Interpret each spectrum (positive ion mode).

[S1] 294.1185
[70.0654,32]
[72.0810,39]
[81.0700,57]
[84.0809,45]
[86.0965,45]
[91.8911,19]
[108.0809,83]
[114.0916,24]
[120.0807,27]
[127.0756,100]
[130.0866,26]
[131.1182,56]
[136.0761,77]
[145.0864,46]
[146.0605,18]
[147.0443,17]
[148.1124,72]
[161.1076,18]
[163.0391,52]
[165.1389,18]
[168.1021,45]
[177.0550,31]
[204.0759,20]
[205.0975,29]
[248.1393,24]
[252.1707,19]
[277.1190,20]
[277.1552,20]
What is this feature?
Tentative formulas, best first: C11H20NO8+ (83% of fragment height). Top candidate: [M+H]+ of C11H19NO8. If C11H20NO8+: assigned ions: 177.0550 C10H9O3+, 168.1021 C9H14NO2+, 163.0391 C9H7O3+, 148.1124 C10H14N+, 147.0443 C9H7O2+, 146.0605 C9H8NO+, 145.0864 C7H13O3+, 136.0761 C8H10NO+, 130.0866 C6H12NO2+, 127.0756 C7H11O2+, 120.0807 C8H10N+, 114.0916 C6H12NO+, 108.0809 C7H10N+, 86.0965 C5H12N+, 84.0809 C5H10N+, 81.0700 C6H9+, 72.0810 C4H10N+, 70.0654 C4H8N+. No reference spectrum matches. RT 2.5 min.

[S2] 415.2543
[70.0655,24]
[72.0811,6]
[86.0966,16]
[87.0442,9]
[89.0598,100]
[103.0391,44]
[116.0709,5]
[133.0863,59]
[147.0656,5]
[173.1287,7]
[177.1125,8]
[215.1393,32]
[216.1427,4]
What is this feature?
By mass alone: 173.1287 C8H17N2O2+, 133.0863 C6H13O3+, 103.0391 C4H7O3+, 89.0598 C4H9O2+, 87.0442 C4H7O2+, 86.0966 C5H12N+, 72.0811 C4H10N+, 70.0655 C4H8N+. Formula: undetermined. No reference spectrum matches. RT 2.5 min.

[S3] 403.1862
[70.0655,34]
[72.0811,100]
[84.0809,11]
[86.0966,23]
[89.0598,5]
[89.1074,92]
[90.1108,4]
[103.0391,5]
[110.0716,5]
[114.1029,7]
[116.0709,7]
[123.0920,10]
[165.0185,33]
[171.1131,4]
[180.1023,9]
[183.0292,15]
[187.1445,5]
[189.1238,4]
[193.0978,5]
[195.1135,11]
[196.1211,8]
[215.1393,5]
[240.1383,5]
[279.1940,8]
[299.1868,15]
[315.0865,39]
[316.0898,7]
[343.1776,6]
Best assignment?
Tentative formulas, best first: C21H27N2O6+ (90% of fragment height). Top candidate: [M+H]+ of C21H26N2O6. If C21H27N2O6+: main product ions: 315.0865 C17H15O6+, 240.1383 C16H18NO+, 215.1393 C10H19N2O3+, 195.1135 C10H15N2O2+, 193.0978 C10H13N2O2+, 189.1238 C8H17N2O3+, 187.1445 C9H19N2O2+, 183.0292 C8H7O5+, 180.1023 C10H14NO2+, 171.1131 C8H15N2O2+, 165.0185 C8H5O4+, 123.0920 C7H11N2+, 116.0709 C5H10NO2+, 103.0391 C4H7O3+, 89.1074 C4H13N2+, 86.0966 C5H12N+, 84.0809 C5H10N+, 72.0811 C4H10N+, 70.0655 C4H8N+. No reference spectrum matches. RT 2.5 min.

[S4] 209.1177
[71.0495,10] C4H7O+
[79.0544,11] C6H7+
[91.0543,7] C7H7+
[93.0700,20] C7H9+
[105.0701,13] C8H9+
[107.0492,5] C7H7O+
[107.0857,23] C8H11+
[119.0858,8] C9H11+ (loss of C3H6O3)
[121.0651,21] C8H9O+ (loss of C4H8O2)
[121.1014,20] C9H13+ (loss of C3H4O3)
[122.0603,81]
[124.0760,22]
[131.0859,72] C10H11+ (loss of C2H6O3)
[132.0891,9]
[136.0762,16]
[136.1125,11]
[138.0918,44]
[145.1015,24] C11H13+ (loss of CH2O2 + H2O)
[149.0964,50] C10H13O+ (loss of C2H4O2)
[150.0995,5]
[153.0550,7] C8H9O3+ (loss of C4H8)
[163.1119,18] C11H15O+ (loss of CH2O2)
[164.1073,100]
[165.1105,5]
[174.0921,5]
[191.1070,22] C12H15O2+ (loss of H2O)
[192.1023,17]
[209.1175,34] precursor
Which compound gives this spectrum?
Composition C12H17O3+; not identified further. RT 2.5 min.

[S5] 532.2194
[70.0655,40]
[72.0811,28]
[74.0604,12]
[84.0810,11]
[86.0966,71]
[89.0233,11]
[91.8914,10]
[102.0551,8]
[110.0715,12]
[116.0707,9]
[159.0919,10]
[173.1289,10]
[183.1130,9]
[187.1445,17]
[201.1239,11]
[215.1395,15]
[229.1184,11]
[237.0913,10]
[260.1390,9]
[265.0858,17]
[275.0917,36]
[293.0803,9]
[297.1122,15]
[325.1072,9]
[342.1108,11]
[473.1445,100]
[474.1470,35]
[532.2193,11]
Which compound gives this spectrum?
Losses from the precursor: C3H9N to 473.1445. By mass alone: 173.1289 C8H17N2O2+, 159.0919 C10H11N2+, 116.0707 C5H10NO2+, 110.0715 C5H8N3+, 102.0551 C4H8NO2+, 89.0233 C3H5O3+, 86.0966 C5H12N+, 84.0810 C5H10N+, 74.0604 C3H8NO+, 72.0811 C4H10N+, 70.0655 C4H8N+. Formula: undetermined. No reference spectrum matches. RT 2.5 min.

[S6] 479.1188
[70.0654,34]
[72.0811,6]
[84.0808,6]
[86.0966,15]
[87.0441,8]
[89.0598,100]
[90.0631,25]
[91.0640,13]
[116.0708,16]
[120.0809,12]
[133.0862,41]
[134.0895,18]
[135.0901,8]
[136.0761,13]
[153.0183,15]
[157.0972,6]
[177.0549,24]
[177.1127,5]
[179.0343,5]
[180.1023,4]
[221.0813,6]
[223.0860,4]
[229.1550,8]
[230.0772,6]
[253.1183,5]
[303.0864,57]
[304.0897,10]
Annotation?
Losses from the precursor: C6H8O6 to 303.0864. By mass alone: 136.0761 C8H10NO+, 133.0862 C6H13O3+, 120.0809 C8H10N+, 116.0708 C5H10NO2+, 89.0598 C4H9O2+, 87.0441 C4H7O2+, 86.0966 C5H12N+, 84.0808 C5H10N+, 72.0811 C4H10N+, 70.0654 C4H8N+. Formula: undetermined. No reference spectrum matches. RT 2.6 min.

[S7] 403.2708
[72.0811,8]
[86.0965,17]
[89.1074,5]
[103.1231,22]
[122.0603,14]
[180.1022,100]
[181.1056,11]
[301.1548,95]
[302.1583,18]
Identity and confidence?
By mass alone: 122.0603 C7H8NO+, 103.1231 C5H15N2+, 86.0965 C5H12N+, 72.0811 C4H10N+. Tentative formulas, best first: C22H35N4O3+ (79% of fragment height). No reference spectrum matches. RT 2.6 min.

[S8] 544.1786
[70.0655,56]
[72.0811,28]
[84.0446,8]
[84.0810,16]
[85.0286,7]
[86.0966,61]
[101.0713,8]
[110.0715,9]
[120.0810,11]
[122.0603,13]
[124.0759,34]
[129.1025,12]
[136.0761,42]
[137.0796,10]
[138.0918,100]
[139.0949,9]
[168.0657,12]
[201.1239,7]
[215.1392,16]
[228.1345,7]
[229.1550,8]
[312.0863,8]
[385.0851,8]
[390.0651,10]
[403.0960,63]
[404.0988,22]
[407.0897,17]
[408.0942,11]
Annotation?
By mass alone: 168.0657 C8H10NO3+, 138.0918 C8H12NO+, 136.0761 C8H10NO+, 129.1025 C6H13N2O+, 124.0759 C7H10NO+, 122.0603 C7H8NO+, 120.0810 C8H10N+, 110.0715 C5H8N3+, 101.0713 C4H9N2O+, 86.0966 C5H12N+, 85.0286 C4H5O2+, 84.0810 C5H10N+, 84.0446 C4H6NO+, 72.0811 C4H10N+, 70.0655 C4H8N+. Formula: undetermined. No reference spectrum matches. RT 2.6 min.

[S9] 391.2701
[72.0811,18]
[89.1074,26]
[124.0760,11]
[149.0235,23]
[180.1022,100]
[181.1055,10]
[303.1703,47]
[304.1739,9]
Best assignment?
By mass alone: 124.0760 C7H10NO+, 89.1074 C4H13N2+, 72.0811 C4H10N+. Tentative formulas, best first: C21H35N4O3+ (85% of fragment height). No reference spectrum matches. RT 2.6 min.

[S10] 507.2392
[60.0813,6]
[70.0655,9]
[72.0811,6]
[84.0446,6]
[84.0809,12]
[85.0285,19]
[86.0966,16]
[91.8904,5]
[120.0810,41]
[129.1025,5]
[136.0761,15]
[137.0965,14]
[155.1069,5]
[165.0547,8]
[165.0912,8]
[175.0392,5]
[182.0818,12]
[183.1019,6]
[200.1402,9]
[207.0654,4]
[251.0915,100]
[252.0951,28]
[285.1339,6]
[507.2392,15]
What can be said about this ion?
By mass alone: 137.0965 C9H13O+, 136.0761 C8H10NO+, 120.0810 C8H10N+, 86.0966 C5H12N+, 85.0285 C4H5O2+, 84.0809 C5H10N+, 84.0446 C4H6NO+, 72.0811 C4H10N+, 70.0655 C4H8N+, 60.0813 C3H10N+. Formula: undetermined. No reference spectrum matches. RT 2.7 min.

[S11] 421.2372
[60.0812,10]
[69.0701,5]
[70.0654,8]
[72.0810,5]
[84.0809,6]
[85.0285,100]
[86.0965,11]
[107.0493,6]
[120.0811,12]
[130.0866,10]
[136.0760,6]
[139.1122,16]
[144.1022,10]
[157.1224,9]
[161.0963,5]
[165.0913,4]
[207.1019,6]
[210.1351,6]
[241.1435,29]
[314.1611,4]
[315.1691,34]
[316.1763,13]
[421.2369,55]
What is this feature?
Tentative formulas, best first: C19H37N2O6S+ (96% of fragment height). Top candidate: [M+H]+ of C19H36N2O6S. If C19H37N2O6S+: assigned ions: 316.1763 C15H26NO6+, 314.1611 C15H24NO6+, 241.1435 C13H21O4+, 207.1019 C12H15O3+, 165.0913 C10H13O2+, 161.0963 C11H13O+, 157.1224 C9H17O2+, 144.1022 C7H14NO2+, 139.1122 C9H15O+, 136.0760 C8H10NO+, 130.0866 C6H12NO2+, 120.0811 C8H10N+, 107.0493 C7H7O+, 86.0965 C5H12N+, 85.0285 C4H5O2+, 84.0809 C5H10N+, 72.0810 C4H10N+, 70.0654 C4H8N+, 69.0701 C5H9+, 60.0812 C3H10N+. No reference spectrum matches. RT 2.7 min.

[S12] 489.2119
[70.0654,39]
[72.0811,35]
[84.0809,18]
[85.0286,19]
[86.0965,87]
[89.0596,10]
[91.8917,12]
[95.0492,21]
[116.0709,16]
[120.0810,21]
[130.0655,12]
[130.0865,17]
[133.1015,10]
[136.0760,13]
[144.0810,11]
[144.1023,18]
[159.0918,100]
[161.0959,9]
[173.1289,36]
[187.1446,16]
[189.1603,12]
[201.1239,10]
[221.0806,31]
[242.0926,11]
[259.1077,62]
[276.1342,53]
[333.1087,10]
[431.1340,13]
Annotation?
By mass alone: 173.1289 C8H17N2O2+, 159.0918 C10H11N2+, 144.1023 C7H14NO2+, 144.0810 C10H10N+, 136.0760 C8H10NO+, 133.1015 C10H13+, 130.0865 C6H12NO2+, 130.0655 C9H8N+, 120.0810 C8H10N+, 116.0709 C5H10NO2+, 95.0492 C6H7O+, 89.0596 C4H9O2+, 86.0965 C5H12N+, 85.0286 C4H5O2+, 84.0809 C5H10N+, 72.0811 C4H10N+, 70.0654 C4H8N+. Formula: undetermined. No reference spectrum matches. RT 2.8 min.

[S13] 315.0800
[60.0812,4]
[70.0655,6] C4H8N+
[72.0811,6]
[84.0810,15]
[85.0285,9] C4H5O2+
[86.0965,23]
[95.0856,18]
[113.0963,21]
[116.0711,6]
[117.0576,17] C8H7N+•
[124.0759,6] C7H10NO+
[150.0915,5]
[156.0115,21] C6H6NO2S+
[165.0184,29]
[183.0293,33]
[194.1180,7]
[198.0229,10] C8H8NO3S+
[222.0790,36] C14H10N2O+•
[227.0638,12] C13H11N2S+ (loss of C3H4O3)
[238.0324,16] C14H8NOS+ (loss of C2H7NO2)
[254.0501,7]
[255.0589,88] C14H11N2OS+ (loss of C2H4O2)
[256.0435,6] C14H10NO2S+ (loss of C2H5NO)
[256.0622,10]
[270.2060,5]
[297.0694,100] C16H13N2O2S+ (loss of H2O)
[298.0724,21]
[315.0812,11] precursor
What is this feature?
Likely formula C16H14N2O3S ([M+H]+, ion C16H15N2O3S+). RT 2.8 min.

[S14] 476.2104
[70.0655,43] C4H8N+
[72.0811,17] C4H10N+
[84.0810,17] C5H10N+
[85.0286,18] C4H5O2+
[86.0965,24] C5H12N+
[89.0598,99] C4H9O2+
[90.0914,24] C4H12NO+
[93.0701,19] C7H9+
[95.0856,18] C7H11+
[125.0712,17] C6H9N2O+
[133.0863,49] C6H13O3+
[180.1026,21] C10H14NO2+
[190.0688,19] C5H13NNaO5+
[213.0914,48] C14H13O2+
[236.0741,58] C6H15NNaO7+
[262.0899,85] C8H17NNaO7+
[263.1392,41] C14H19N2O3+
[274.0896,19] C9H17NNaO7+
[275.0972,17] C7H16N4NaO6+
[276.1053,31] C9H19NNaO7+
[286.0900,23] C10H17NNaO7+
[288.1057,20] C10H19NNaO7+
[380.1687,53]
[398.1785,18]
[412.1940,25]
[440.1891,19]
[458.1996,20] C20H29N5NaO6+ (loss of H2O)
[476.2104,100] precursor
Identity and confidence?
Tentative composition C20H31N5NaO7+. This spectrum alone may not be enough to confirm it. RT 2.9 min.

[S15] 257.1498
[58.0656,6] C3H8N+
[70.0655,21] C4H8N+
[76.0760,30] C3H10NO+
[86.0966,100] C5H12N+
[97.1013,4] C7H13+
[116.0708,47] C5H10NO2+
[146.1179,55] C7H16NO2+
[183.0809,16]
[240.1596,13]
What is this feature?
Tentative composition C12H21N2O4+. RT 2.9 min.

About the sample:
Sample origin: Homo sapiens
Instrument: Q Exactive
Study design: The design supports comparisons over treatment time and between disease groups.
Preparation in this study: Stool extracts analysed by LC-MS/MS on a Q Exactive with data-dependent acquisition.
Clinical group: inflammatory bowel disease
Material: feces
Time: week 0
Title: Untargeted Metabolomics Samples UCSD
MassIVE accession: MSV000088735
